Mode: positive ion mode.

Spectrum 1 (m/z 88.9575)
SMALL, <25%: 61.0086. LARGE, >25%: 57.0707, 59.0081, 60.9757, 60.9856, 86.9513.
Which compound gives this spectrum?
Reads as inorganic or metal-containing ion. (p = 0.80). RT 626 s.

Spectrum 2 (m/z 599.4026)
SMALL, <25%: 55.0532, 79.0530, 95.0831, 97.0649 [C6H9O+], 101.0592 [C5H9O2+], 125.0590 [C7H9O2+], 171.1190, 189.1158 [C12H15NO+•], 233.1375 [C11H21O5+], 379.2313, 436.3166 [C24H42N3O4+], 454.3283 [C24H44N3O5+], 563.3761, 582.3915. LARGE, >25%: 83.0483 [C5H7O+], 179.1064 [C11H15O2+], 210.1477, 228.1587 [C12H22NO3+], 337.2125 [C18H29N2O4+], 355.2229 [C18H31N2O5+], 581.3870, 599.4016 [C30H55N4O8+ (precursor)].
Identity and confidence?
Ion C30H55N4O8+, likely [M+H]+ of C30H54N4O8; structure open. This scan alone may not settle the call. (p = 0.91). RT 631 s.
Candidates for C30H54N4O8 [M+H]+, with the chance of each: O=C(O)CCCCC(=O)NCCCCCCNC(=O)CCCCC(=O)NCCCCCCNC(=O)CCCCC(=O)O (in silico) (0.11); O=C(O)CCCCCNC(=O)CCCCCNC(=O)CCCCCNC(=O)CCCCCNC(=O)CCCCC(=O)O (0.05); O=C(O)CCCCCNC(=O)CCCCCNC(=O)CCCCC(=O)NCCCCCC(=O)NCCCCCC(=O)O (0.03); something else (0.81)

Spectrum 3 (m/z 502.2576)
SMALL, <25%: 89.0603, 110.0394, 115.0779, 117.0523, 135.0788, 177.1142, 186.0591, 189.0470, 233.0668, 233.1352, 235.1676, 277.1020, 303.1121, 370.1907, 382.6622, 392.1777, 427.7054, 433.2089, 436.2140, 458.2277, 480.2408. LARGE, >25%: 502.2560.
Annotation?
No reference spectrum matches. No confident formula. RT 657 s.

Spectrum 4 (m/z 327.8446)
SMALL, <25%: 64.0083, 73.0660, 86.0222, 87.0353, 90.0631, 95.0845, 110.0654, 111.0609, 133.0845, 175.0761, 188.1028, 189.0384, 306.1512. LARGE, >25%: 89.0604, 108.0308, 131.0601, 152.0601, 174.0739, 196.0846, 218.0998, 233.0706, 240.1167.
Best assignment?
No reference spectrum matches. No confident formula. RT 657 s.

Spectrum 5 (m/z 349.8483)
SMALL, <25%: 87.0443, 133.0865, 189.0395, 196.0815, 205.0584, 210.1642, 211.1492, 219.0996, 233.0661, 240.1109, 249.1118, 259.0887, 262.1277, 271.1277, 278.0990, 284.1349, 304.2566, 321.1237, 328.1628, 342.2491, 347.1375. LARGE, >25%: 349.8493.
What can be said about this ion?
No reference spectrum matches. No confident formula. RT 667 s.

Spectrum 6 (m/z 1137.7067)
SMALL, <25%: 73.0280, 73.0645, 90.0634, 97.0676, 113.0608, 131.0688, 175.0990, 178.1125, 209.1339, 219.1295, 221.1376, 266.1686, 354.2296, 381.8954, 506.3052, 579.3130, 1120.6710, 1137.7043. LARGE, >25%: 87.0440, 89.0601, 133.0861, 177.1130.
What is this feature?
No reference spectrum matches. No confident formula. RT 687 s.

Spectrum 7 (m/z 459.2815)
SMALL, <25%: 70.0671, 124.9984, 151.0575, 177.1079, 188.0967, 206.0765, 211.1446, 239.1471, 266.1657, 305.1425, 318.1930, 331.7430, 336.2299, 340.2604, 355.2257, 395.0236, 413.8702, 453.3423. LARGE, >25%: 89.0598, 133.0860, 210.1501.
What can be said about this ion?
Composition C20H43O11+; not identified further. This scan alone may not settle the call. RT 696 s.

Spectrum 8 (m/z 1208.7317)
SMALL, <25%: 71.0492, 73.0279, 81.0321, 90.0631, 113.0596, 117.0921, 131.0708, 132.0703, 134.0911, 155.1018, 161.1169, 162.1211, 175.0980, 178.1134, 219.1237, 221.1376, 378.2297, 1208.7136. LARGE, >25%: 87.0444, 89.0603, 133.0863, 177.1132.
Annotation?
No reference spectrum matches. No confident formula. RT 703 s.

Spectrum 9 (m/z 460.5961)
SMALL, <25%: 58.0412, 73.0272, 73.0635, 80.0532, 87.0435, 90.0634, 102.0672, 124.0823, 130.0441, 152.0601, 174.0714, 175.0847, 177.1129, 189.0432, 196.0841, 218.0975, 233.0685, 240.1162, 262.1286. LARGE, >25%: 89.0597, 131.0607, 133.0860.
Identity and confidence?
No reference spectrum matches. No confident formula. RT 718 s.

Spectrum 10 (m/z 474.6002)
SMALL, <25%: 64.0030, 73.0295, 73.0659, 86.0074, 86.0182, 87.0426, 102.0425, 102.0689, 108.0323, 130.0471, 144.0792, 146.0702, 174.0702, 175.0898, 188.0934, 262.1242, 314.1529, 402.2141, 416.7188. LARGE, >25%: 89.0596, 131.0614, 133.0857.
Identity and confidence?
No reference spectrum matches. No confident formula. RT 720 s.

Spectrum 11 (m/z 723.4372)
SMALL, <25%: 59.0488 [C3H7O+], 73.0632, 80.0551, 81.0347, 87.0433 [C4H7O2+], 90.0656, 93.0712, 102.0693, 105.0695, 111.0403, 124.0825, 127.0746, 131.0672, 177.0934, 177.1130 [C8H17O4+ (*CCOCCOCCOCCO)], 178.1162, 203.1043, 221.1377 [C10H21O5+ (*CCOCCOCCOCCOCCO)], 346.0312, 700.3650. LARGE, >25%: 89.0598 [C4H9O2+ (*CCOCCO)], 133.0859 [C6H13O3+ (*CCOCCOCCO)].
Identity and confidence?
[M+H]+ of C32H66O17, probably HO-PEG16-OH, OCCOCCOCCOCCOCCOCCOCCOCCOCCOCCOCCOCCOCCOCCOCCOCCO. Class: Organooxygen compounds. (p = 0.89). RT 723 s.
Candidates for C32H66O17 [M+H]+, with the chance of each: HO-PEG16-OH, OCCOCCOCCOCCOCCOCCOCCOCCOCCOCCOCCOCCOCCOCCOCCOCCO (0.89); something else (0.11)

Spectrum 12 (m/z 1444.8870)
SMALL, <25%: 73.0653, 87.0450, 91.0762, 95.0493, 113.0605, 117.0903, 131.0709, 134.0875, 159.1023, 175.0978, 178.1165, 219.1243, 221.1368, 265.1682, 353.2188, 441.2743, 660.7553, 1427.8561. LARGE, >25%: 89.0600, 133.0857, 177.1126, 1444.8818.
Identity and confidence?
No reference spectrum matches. No confident formula. Mass differences fit NH3 to 1427.8561. RT 725 s.

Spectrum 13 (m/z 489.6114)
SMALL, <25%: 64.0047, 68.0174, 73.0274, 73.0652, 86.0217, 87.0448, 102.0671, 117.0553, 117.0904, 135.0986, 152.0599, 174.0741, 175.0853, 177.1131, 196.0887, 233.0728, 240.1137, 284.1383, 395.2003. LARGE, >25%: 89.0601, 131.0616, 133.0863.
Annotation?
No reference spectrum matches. No confident formula. RT 726 s.

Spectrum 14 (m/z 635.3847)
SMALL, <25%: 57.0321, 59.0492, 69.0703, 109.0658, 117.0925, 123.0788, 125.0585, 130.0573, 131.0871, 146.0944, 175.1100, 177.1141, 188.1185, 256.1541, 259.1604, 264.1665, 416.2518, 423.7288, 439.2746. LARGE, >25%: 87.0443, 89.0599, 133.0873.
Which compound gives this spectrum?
Tentative composition C28H59O15+. This scan alone may not settle the call. RT 731 s.

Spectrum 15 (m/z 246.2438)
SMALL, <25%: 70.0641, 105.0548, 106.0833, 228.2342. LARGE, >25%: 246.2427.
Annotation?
Composition C14H32NO2+; not identified further. This scan alone may not settle the call. RT 734 s.

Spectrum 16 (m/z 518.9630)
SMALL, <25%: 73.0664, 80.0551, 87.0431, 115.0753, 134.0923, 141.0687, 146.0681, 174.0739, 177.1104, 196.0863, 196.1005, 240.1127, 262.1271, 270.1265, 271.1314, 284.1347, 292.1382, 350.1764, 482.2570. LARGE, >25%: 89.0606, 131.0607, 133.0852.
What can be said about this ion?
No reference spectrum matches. No confident formula. RT 735 s.

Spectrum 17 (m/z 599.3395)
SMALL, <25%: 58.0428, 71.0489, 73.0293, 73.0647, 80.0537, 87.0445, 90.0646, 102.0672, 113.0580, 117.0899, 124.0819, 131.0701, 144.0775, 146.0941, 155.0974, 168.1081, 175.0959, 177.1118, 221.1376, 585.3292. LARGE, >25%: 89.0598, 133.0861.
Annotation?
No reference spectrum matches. No confident formula. RT 755 s.

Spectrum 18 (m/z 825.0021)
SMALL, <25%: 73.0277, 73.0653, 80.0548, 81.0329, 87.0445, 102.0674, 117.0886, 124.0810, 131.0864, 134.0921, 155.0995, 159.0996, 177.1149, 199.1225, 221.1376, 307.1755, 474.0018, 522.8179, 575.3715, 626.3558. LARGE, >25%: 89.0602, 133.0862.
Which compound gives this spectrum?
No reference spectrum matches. No confident formula. RT 756 s.

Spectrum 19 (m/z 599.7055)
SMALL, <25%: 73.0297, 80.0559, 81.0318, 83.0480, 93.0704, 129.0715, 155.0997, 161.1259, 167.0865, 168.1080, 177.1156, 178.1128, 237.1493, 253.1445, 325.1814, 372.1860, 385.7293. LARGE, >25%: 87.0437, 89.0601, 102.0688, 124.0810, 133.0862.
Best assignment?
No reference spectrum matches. No confident formula. RT 765 s.

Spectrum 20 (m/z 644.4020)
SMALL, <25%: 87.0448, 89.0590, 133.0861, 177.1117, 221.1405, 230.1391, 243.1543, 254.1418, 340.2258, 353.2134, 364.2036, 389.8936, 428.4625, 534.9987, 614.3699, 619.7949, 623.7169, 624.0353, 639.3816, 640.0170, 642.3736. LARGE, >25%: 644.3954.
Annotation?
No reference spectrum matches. Tentative formulas, best first: C33H58NO11+ 0.18. RT 768 s.

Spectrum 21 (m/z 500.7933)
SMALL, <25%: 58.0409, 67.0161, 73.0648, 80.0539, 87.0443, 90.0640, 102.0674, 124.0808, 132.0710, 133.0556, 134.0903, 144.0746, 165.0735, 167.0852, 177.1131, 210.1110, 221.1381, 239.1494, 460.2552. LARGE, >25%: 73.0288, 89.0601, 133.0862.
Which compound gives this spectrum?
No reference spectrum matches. No confident formula. RT 770 s.

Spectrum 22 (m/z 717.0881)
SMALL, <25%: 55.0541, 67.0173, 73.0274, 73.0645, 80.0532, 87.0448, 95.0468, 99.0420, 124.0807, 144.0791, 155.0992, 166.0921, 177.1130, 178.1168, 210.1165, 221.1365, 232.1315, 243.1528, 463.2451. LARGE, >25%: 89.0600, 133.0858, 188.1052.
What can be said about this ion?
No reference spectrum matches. No confident formula. RT 782 s.

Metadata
Source: Mus musculus
Mass spectrometer: 6545 Q-TOF LC/MS
Study design: Bronchoalveolar lavage fluid from mice with or without induced acute respiratory distress syndrome (ARDS) was profiled by untargeted metabolomics. ARDS mice were treated with engineered extracellular vesicles carrying IL10 or IL4, compared with LPS-only and sham groups and healthy controls.
Run details: extract: chloroform-methanol-water (1:3:1); treatment: LPS ARDS plus IL10 engineered EVs; health: ARDS model; latitude and longitude as deposited: 40.00 N, 83.02 W; material: bronchoalveolar lavage fluid
Study: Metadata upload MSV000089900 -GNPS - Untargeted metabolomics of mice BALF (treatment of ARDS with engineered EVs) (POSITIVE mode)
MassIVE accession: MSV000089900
